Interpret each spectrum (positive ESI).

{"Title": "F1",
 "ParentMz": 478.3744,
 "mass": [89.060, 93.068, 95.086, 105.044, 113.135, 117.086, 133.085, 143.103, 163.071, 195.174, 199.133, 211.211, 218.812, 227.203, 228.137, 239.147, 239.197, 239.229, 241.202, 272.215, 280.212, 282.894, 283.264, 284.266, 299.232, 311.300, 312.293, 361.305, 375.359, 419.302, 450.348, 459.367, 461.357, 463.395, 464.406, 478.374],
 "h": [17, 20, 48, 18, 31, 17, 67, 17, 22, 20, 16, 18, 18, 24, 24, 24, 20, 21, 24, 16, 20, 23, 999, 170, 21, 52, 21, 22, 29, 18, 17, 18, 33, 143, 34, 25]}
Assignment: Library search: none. Ranked ion formulas (unconfirmed): C25H52NO7+ (31% of fragment height). RT = 481 s

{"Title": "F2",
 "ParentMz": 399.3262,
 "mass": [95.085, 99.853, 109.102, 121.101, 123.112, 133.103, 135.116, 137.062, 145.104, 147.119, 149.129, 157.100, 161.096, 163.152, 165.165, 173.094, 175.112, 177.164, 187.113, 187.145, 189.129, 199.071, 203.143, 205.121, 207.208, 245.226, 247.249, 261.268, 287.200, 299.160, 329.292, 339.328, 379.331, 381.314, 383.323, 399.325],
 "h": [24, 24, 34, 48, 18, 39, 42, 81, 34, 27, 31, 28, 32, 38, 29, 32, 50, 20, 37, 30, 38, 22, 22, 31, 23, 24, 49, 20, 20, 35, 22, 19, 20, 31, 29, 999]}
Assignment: Ion formula probably C27H43O2+. RT = 492 s

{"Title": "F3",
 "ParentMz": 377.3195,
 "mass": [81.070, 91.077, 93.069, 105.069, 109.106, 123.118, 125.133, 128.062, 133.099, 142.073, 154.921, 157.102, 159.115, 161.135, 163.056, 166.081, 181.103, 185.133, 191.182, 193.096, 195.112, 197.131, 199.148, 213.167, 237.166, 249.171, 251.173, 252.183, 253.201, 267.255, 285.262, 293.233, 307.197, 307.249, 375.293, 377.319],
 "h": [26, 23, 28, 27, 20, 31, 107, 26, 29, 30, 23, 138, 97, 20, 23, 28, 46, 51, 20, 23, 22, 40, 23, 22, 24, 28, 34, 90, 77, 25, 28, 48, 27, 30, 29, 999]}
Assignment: Ion formula probably C28H41+. A better scan would help confirm this. RT = 485 s

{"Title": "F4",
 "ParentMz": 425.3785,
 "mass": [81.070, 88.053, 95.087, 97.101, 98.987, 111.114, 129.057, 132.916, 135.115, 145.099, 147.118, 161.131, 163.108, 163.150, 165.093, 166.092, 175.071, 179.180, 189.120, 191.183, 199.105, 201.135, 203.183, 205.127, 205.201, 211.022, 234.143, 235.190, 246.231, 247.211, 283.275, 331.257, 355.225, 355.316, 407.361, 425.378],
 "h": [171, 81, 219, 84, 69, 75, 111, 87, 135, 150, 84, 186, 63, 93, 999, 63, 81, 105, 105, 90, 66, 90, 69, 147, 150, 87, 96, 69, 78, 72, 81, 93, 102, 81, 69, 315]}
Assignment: Ion formula probably C30H49O+. RT = 455 s

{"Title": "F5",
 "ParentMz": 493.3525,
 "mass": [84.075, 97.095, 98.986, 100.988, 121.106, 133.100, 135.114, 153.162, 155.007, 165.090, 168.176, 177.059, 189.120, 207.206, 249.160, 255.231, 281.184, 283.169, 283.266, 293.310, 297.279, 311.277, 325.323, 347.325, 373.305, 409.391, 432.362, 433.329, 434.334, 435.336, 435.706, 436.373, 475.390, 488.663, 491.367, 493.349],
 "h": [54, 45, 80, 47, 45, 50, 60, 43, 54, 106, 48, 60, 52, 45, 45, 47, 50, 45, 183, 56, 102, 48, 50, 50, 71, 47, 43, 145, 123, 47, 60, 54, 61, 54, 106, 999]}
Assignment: Ion formula probably C27H50NaO6+. A better scan would help confirm this. RT = 498 s

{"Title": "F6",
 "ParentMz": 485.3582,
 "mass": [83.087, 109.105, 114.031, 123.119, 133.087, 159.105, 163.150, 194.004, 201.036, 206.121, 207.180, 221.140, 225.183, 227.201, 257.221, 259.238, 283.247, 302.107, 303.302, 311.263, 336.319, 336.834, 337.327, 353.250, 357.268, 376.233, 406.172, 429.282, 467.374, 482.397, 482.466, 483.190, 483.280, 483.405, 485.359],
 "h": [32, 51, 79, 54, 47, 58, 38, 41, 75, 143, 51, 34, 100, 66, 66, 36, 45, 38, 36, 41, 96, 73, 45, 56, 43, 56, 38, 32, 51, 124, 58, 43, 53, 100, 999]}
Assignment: Ion formula C29H50NaO4+; adduct and structure open. This ion alone may not settle the call. RT = 451 s

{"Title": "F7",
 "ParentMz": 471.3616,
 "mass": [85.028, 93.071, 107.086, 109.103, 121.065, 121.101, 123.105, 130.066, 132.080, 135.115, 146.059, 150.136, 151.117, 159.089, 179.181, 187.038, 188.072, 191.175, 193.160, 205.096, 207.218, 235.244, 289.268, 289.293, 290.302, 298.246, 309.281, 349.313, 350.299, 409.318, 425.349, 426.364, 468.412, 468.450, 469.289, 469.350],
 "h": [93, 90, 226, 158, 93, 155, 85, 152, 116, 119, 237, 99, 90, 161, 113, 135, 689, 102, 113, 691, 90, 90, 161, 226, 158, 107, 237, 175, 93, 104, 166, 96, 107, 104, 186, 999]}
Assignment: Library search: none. No confident formula. Small ions: 130.066 C9H8N+, 121.101 C9H13+, 121.065 C8H9O+, 107.086 C8H11+. Often a marker: 130.066 (indole methylene); isomers are possible. RT = 471 s

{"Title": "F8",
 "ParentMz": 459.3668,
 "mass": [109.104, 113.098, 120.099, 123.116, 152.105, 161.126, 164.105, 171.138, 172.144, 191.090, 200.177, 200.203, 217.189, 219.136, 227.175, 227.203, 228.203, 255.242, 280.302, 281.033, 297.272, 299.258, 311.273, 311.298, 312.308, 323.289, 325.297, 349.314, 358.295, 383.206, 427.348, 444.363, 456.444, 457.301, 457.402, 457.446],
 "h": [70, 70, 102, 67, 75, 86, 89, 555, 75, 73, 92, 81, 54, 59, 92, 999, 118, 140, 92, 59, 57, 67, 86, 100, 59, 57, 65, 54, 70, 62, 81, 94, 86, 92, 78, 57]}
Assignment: Ion formula probably C26H51O6+. A better scan would help confirm this. Some main peaks are unassigned, so the spectrum may be mixed. RT = 508 s

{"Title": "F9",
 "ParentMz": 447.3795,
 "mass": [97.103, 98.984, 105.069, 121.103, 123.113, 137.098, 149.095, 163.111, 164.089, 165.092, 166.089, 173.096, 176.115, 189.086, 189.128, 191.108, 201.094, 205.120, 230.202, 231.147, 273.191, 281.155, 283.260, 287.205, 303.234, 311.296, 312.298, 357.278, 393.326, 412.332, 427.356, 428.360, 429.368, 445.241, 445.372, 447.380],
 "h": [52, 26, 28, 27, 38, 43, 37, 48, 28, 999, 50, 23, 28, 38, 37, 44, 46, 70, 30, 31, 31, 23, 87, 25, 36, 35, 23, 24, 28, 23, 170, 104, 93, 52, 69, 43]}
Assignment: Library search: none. Ranked ion formulas (unconfirmed): C24H51N2O5+ (44% of fragment height). Small ions: 165.092 C10H13O2+. RT = 490 s

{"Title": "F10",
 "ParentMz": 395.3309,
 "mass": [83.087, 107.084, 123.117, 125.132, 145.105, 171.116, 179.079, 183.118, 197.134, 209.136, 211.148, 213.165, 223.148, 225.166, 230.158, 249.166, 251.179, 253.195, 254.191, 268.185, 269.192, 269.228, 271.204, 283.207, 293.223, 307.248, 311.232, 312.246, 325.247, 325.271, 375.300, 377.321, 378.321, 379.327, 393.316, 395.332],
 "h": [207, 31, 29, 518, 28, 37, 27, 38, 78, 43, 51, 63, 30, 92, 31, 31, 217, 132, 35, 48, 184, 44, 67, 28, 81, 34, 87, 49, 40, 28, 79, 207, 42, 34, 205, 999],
 "label": ["", "", "C9H15+", "C9H17+", "", "C13H15+", "", "", "C15H17+", "", "C16H19+", "", "C17H19+", "", "", "", "C19H23+", "C19H25+", "", "", "", "", "", "C20H27O+", "", "", "", "", "", "", "", "C28H41+ loss of H2O", "", "", "", "C28H43O+ (precursor)"]}
Assignment: Ion formula probably C28H43O+. A better scan would help confirm this. RT = 485 s.
Candidates for C28H42O [M+H]+, with the chance of each: dehydroergosterol, CC(C)C(C)C=CC(C)C1CCC2C3=CC=C4CC(O)CCC4(C)C3=CCC21C (0.10) | CC(C)C(C)C=CC(C)C1CC=C2C3=C(CCC21C)C1(C)CCC(O)CC1=CC3 (0.07) | 24-methylcholesta-5,7,14,22-tetraen-3beta-ol, CC(C)C(C)C=CC(C)C1CC=C2C3=CC=C4CC(O)CCC4(C)C3CCC21C (0.06) | CC(C)C(C)C=CC(C)C1CCC2C3=CC(O)C45CC4CCC5(C)C3=CCC21C (0.04) | other (0.73)

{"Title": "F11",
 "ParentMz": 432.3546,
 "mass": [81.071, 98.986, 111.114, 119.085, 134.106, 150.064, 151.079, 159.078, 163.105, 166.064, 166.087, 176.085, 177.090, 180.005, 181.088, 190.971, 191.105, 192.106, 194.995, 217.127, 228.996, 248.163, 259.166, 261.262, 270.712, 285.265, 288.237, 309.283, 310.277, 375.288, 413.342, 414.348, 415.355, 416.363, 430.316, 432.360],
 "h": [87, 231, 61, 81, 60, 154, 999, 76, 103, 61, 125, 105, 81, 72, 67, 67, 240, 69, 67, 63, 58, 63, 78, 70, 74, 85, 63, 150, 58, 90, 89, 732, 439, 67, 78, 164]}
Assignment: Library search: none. No confident formula. Small ions: 119.085 C9H11+. RT = 474 s

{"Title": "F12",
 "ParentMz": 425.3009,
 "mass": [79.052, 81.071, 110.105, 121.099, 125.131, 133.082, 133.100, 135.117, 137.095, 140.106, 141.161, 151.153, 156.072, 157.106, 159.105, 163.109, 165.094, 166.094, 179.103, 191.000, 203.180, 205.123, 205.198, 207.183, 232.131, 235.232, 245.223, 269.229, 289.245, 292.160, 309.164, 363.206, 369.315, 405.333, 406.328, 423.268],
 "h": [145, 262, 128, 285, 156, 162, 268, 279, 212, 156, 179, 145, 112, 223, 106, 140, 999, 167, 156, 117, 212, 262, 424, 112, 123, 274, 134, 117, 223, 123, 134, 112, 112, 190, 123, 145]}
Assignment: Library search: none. No confident formula. Small ions: 135.117 C10H15+. RT = 456 s

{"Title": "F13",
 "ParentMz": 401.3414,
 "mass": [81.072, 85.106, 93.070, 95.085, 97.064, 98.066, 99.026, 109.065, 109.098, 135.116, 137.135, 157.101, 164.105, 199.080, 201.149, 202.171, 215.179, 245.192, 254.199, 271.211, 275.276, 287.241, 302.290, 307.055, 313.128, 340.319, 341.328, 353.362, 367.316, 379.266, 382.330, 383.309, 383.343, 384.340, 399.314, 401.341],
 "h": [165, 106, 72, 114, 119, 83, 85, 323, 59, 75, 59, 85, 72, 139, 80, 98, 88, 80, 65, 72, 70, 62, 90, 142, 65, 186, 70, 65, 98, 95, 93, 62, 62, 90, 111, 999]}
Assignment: Ion formula C27H45O2+; adduct and structure open. RT = 446 s

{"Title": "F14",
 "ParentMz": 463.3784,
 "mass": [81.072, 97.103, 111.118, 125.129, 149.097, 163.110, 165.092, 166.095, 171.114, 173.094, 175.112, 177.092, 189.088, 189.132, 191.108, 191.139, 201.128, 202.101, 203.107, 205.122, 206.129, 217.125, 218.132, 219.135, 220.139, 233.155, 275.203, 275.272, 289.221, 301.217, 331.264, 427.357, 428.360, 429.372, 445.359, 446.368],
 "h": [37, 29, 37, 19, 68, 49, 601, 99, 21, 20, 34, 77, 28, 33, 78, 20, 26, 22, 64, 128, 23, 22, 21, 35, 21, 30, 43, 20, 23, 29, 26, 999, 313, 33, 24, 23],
 "label": ["", "", "", "", "", "", "C10H13O2+", "", "", "", "", "C11H13O2+", "", "", "", "", "", "", "C13H15O2+", "C13H17O2+", "", "", "", "", "", "", "", "", "", "", "", "C29H47O2+ loss of 2 H2O", "", "", "", ""]}
Assignment: C29H51O4+; most likely C29H50O4 as [M+H]+. No structure assigned. A better scan would help confirm this. RT = 451 s

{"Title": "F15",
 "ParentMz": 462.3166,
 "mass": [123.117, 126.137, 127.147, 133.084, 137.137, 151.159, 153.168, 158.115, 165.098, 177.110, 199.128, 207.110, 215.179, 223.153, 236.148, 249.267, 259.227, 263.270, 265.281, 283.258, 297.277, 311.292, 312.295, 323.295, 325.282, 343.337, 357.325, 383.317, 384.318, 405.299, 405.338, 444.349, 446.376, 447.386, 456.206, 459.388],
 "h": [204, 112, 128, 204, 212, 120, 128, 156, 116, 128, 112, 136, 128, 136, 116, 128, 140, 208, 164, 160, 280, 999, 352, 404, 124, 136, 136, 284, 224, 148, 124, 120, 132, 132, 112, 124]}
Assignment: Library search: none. No confident formula. Small ions: 123.117 C9H15+. RT = 480 s

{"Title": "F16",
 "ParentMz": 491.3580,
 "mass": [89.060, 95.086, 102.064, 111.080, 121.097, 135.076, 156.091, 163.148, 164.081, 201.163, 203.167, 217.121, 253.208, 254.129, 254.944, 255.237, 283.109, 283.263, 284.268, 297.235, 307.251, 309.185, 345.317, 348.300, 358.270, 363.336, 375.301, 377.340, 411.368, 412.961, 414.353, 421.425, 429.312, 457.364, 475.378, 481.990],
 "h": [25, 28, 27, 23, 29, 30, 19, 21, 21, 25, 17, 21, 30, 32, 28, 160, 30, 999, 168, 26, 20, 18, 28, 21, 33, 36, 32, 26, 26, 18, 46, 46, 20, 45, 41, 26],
 "label": ["", "", "", "", "", "", "", "", "", "", "", "", "", "", "", "", "", "C18H35O2+", "", "", "", "", "", "", "", "", "", "", "", "", "", "", "", "", "", ""]}
Assignment: [M+H]+ of C26H50O8; a weak lead is CCCCCCCCCCCCCCCC(=O)OCCOCCOCCOCCOCC(=O)O or something close to it. A better scan would help confirm this. RT = 455 s.
Candidates for C26H50O8 [M+H]+, with the chance of each: CCCCCCCCCCCCCCCC(=O)OCCOCCOCCOCCOCC(=O)O (0.67) | other (0.33)

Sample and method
Source: Homo sapiens
MS platform: maXis impact HD
Preparation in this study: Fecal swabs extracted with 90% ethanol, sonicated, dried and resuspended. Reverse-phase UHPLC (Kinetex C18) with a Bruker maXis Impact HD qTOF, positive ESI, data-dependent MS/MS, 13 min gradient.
Material: stool (fecal swab)
Extract: 90% ethanol-water
Method: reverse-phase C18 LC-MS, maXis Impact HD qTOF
Study: American Gut Phase 1 - Metabolomics
